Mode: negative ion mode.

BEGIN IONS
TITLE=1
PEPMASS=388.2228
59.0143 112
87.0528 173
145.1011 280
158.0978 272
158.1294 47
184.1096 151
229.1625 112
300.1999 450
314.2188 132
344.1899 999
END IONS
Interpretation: Small ions: 158.0978 C11H12N-, 59.0143 C2H3O2-. No formula scored well. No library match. tR 7.2 min. Collision energy 30.

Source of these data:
MS platform: ABI Sciex 6600 TripleTOF
Run type: pooled QC
Method: HILIC, negative mode
Sample: material: Holobiont; sample source: holobiont; chromatography: HILIC; ACQUITY UPLC BEH Amide (100 x 2.1mm,1.7um)
Title: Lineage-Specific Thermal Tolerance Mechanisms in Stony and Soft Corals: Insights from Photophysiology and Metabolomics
